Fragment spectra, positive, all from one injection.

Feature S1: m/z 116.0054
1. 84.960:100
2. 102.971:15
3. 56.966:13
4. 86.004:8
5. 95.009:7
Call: Likely inorganic or metal-containing ion.

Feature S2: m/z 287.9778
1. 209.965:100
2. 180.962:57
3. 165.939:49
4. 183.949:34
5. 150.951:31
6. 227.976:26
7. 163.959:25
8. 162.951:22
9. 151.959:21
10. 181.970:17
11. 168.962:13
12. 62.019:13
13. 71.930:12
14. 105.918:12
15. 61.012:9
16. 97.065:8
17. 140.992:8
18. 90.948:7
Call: Likely inorganic or metal-containing ion.

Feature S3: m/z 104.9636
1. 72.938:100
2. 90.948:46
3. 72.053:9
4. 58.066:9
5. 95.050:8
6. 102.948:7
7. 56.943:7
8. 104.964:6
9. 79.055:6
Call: Likely inorganic or metal-containing ion.

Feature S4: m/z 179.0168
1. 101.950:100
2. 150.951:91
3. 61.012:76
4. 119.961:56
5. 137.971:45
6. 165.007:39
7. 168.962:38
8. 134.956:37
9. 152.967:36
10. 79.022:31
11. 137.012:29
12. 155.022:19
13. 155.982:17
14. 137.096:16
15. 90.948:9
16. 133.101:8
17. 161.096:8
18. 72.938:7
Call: Formula: undetermined. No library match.

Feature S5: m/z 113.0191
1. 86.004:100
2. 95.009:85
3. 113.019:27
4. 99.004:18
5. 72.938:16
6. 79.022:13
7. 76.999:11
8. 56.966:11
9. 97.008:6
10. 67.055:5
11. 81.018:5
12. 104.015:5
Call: Neutral losses: H2O to 95.009, 2 H2O to 76.999. Formula: undetermined. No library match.

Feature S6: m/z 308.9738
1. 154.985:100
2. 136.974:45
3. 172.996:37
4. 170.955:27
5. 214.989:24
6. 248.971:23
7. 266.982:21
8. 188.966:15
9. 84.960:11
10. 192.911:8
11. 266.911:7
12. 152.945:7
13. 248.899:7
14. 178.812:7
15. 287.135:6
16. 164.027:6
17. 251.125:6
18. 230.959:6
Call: Likely inorganic or metal-containing ion.

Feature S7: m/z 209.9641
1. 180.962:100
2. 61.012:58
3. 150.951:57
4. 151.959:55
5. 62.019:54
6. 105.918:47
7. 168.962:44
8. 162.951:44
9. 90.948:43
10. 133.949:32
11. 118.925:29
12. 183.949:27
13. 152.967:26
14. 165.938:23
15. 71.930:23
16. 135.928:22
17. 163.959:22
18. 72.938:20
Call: Likely inorganic or metal-containing ion.

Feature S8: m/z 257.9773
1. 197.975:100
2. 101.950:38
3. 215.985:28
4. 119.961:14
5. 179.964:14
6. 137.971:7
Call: Likely inorganic or metal-containing ion.

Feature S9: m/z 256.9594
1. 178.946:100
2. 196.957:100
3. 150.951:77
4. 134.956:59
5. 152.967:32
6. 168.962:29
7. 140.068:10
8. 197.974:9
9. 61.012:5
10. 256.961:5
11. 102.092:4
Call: Likely inorganic or metal-containing ion.

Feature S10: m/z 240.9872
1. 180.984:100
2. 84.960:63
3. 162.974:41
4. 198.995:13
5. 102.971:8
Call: Likely inorganic or metal-containing ion.

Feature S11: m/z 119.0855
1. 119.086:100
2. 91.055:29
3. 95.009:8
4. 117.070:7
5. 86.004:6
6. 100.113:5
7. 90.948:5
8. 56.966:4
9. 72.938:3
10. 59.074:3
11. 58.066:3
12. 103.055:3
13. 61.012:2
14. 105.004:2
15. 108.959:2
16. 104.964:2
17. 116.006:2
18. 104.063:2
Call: Ion formula probably C9H11+.

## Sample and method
Instrument: Q Exactive
Preparation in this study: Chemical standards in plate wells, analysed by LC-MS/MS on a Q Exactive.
Run type: standard
Method: Q Exactive, re-run after instrument repair
Material: chemical standards (plate 2)
Title: MSMS-Chooser - GNPS00002 CORRECT
